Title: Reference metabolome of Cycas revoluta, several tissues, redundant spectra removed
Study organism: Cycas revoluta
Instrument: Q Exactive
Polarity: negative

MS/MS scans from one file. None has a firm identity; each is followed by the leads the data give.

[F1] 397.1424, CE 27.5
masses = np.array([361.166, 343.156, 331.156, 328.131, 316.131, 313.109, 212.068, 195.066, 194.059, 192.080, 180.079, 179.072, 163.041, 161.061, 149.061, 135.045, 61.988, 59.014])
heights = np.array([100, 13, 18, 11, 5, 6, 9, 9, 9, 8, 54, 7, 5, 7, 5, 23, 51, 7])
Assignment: Tentative composition C20H26ClO6-.
Assigned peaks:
  361.166: C20H25O6- (loss of HCl)
  343.156: C20H23O5- (loss of H3ClO)
  331.156: C19H23O5- (loss of CH3ClO)
  195.066: C10H11O4-
  180.079: C10H12O3-•
  179.072: C10H11O3-
  163.041: C9H7O3-
  161.061: C10H9O2-
  149.061: C9H9O2-
  135.045: C8H7O2-
  59.014: C2H3O2-

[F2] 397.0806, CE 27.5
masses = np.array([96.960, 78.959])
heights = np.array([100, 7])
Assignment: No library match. Tentative formulas, best first: C14H21O11S- (score 0.49, explains 86%).

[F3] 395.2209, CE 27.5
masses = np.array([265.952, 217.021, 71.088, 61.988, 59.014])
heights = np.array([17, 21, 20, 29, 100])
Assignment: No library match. Tentative formulas, best first: C17H35N2O6S- (score 0.09, explains 70%). By mass alone: 59.014 C2H3O2-.

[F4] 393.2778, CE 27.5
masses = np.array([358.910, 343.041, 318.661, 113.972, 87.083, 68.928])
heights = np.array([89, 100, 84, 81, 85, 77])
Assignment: Tentative composition C21H42ClO4-. Much of the strong signal is not assigned to this ion.

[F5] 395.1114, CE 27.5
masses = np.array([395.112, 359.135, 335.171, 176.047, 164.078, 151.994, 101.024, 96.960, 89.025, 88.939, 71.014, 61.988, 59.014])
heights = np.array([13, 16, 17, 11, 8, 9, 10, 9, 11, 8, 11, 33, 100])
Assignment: Tentative composition C16H24ClO9-.
Assigned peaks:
  395.112: C16H24ClO9- precursor
  359.135: C16H23O9- (loss of HCl)
  101.024: C4H5O3-
  89.025: C3H5O3-
  71.014: C3H3O2-
  59.014: C2H3O2-

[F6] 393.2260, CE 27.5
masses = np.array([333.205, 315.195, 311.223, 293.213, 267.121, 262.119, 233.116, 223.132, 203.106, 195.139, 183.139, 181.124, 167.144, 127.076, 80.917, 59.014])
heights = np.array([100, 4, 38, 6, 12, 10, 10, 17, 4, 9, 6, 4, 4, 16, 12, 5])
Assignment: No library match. No confident formula. Mass differences fit C2H4O2 to 333.205. By mass alone: 127.076 C7H11O2-.

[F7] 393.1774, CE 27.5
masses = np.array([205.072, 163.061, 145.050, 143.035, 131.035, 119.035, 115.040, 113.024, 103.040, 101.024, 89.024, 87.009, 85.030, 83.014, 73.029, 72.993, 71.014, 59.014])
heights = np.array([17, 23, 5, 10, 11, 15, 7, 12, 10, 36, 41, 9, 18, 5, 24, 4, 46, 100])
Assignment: Ion C17H29O10-, likely [M-H]- of C17H30O10; structure open.
Ranked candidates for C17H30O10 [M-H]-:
  CCC=CCCOC1OC(COC2OCC(O)(CO)C2O)C(O)C(O)C1O (0.23)
  not listed (0.77)
Assigned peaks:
  205.072: C8H13O6-
  163.061: C6H11O5-
  145.050: C6H9O4-
  143.035: C6H7O4-
  131.035: C5H7O4-
  119.035: C4H7O4-
  115.040: C5H7O3-
  113.024: C5H5O3-
  103.040: C4H7O3-
  101.024: C4H5O3-
  89.024: C3H5O3-
  87.009: C3H3O3-
  85.030: C4H5O2-
  83.014: C4H3O2-
  73.029: C3H5O2-
  72.993: C2HO3-
  71.014: C3H3O2-
  59.014: C2H3O2-

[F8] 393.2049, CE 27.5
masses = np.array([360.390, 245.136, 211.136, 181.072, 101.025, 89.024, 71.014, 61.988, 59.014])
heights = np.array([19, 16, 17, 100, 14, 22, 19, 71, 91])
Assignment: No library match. No confident formula. By mass alone: 101.025 C4H5O3-, 89.024 C3H5O3-, 71.014 C3H3O2-, 59.014 C2H3O2-.

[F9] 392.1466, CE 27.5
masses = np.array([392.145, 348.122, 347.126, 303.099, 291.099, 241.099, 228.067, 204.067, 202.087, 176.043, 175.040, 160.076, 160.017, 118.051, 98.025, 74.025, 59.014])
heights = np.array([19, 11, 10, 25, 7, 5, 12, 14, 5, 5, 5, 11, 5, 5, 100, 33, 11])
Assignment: Ion C18H22N3O7-, likely [M-H]- of C18H23N3O7; structure open.
Assigned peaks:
  392.145: C18H22N3O7- precursor
  347.126: C17H19N2O6- (loss of CH3NO)
  303.099: C15H15N2O5- (loss of C3H7NO2)
  291.099: C14H15N2O5-
  241.099: C14H13N2O2-
  228.067: C13H10NO3-
  204.067: C11H10NO3-
  202.087: C12H12NO2-
  175.040: C10H7O3-
  160.076: C10H10NO-
  118.051: C4H8NO3-
  98.025: C4H4NO2-
  74.025: C2H4NO2-
  59.014: C2H3O2-

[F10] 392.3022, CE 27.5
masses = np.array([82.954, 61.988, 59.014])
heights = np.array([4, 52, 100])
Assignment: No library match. Tentative formulas, best first: C20H42NO6- (score 0.81, explains 78%). By mass alone: 59.014 C2H3O2-.

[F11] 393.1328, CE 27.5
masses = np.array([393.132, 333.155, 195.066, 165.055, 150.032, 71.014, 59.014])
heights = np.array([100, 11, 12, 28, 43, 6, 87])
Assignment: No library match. Tentative formulas, best first: C16H26O9P- (score 0.42, explains 100%); C23H21O6- (score 0.20, explains 89%). By mass alone: 71.014 C3H3O2-, 59.014 C2H3O2-.

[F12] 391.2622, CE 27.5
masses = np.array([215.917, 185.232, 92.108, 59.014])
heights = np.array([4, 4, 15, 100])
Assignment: Tentative composition C21H40ClO4-.
Assigned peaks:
  59.014: C2H3O2-

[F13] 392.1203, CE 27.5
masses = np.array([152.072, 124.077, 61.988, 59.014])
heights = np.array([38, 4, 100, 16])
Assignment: Tentative composition C15H22NO11-.
Assigned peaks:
  152.072: C8H10NO2-
  59.014: C2H3O2-

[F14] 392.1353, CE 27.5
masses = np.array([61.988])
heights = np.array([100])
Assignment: Tentative composition C19H22NO8-.

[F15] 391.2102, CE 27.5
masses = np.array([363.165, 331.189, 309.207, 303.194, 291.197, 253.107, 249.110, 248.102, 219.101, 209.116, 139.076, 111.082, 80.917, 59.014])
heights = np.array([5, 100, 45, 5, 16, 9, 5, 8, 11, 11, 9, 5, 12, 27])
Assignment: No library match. No confident formula. Mass differences fit C2H4O2 to 331.189. By mass alone: 111.082 C7H11O-, 59.014 C2H3O2-.

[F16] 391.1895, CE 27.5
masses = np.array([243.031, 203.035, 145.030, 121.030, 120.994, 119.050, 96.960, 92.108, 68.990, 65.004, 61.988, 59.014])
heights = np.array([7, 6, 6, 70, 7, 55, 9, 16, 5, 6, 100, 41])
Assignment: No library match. Tentative formulas, best first: C17H31N2O6S- (score 0.13, explains 84%). By mass alone: 59.014 C2H3O2-.

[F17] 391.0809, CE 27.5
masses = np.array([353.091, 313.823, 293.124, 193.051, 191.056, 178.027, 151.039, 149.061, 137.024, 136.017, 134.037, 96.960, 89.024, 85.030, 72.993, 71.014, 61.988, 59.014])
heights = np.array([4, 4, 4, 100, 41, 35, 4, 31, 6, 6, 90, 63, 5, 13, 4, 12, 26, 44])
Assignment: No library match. Tentative formulas, best first: C14H19N2O9S- (score 0.45, explains 91%). By mass alone: 85.030 C4H5O2-, 71.014 C3H3O2-, 59.014 C2H3O2-.

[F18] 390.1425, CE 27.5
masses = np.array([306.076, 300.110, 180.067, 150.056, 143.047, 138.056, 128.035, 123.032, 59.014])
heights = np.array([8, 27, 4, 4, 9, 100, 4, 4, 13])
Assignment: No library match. Tentative formulas, best first: C17H20N5O6- (score 0.21, explains 94%). By mass alone: 143.047 C5H7N2O3-, 138.056 C7H8NO2-, 59.014 C2H3O2-.

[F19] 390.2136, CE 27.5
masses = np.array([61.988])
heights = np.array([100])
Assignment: Tentative composition C18H32NO8-.

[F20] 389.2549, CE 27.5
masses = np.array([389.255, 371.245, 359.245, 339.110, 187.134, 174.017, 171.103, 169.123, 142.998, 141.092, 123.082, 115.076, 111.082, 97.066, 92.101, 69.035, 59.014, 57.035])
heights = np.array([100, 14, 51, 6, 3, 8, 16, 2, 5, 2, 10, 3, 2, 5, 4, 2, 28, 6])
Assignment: Tentative composition C20H37O7-.
Assigned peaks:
  389.255: C20H37O7- precursor
  371.245: C20H35O6- (loss of H2O)
  359.245: C19H35O6- (loss of CH2O)
  187.134: C10H19O3-
  174.017: C6H6O6-•
  171.103: C9H15O3-
  169.123: C10H17O2-
  142.998: C5H3O5-
  141.092: C8H13O2-
  123.082: C8H11O-
  115.076: C6H11O2-
  111.082: C7H11O-
  97.066: C6H9O-
  59.014: C2H3O2-
  57.035: C3H5O-

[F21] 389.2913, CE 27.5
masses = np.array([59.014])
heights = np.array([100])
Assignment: Ion C21H41O6-, likely [M-H]- of C21H42O6; structure open.
Assigned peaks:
  59.014: C2H3O2-

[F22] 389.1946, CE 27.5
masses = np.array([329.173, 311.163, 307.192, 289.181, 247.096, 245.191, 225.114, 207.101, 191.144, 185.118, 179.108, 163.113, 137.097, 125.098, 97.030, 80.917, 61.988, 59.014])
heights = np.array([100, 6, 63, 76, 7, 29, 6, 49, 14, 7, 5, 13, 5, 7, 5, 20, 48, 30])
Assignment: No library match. No confident formula. Mass differences fit C2H4O2 to 329.173. By mass alone: 163.113 C11H15O-, 125.098 C8H13O-, 59.014 C2H3O2-.

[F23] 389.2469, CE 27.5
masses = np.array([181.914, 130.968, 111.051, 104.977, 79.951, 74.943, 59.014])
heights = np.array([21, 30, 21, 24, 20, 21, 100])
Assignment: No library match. Tentative formulas, best first: C19H37N2O4S- (score 0.11, explains 53%). By mass alone: 59.014 C2H3O2-.

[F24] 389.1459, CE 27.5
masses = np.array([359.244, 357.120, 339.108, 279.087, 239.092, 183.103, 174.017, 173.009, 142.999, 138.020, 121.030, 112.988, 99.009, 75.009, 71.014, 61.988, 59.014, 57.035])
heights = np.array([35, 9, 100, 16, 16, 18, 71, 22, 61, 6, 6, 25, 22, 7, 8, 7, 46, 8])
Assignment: Tentative composition C17H25O10-.
Assigned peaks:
  357.120: C16H21O9- (loss of CH4O)
  339.108: C16H19O8- (loss of CH6O2)
  279.087: C14H15O6-
  239.092: C12H15O5-
  183.103: C10H15O3-
  174.017: C6H6O6-•
  173.009: C6H5O6-
  142.999: C5H3O5-
  121.030: C7H5O2-
  112.988: C4HO4-
  99.009: C4H3O3-
  75.009: C2H3O3-
  71.014: C3H3O2-
  59.014: C2H3O2-
  57.035: C3H5O-

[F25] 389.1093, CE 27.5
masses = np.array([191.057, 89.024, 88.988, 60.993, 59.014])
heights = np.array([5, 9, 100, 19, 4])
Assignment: Tentative composition C16H21O11-.
Assigned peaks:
  191.057: C7H11O6-
  89.024: C3H5O3-
  88.988: C2HO4-
  60.993: CHO3-
  59.014: C2H3O2-
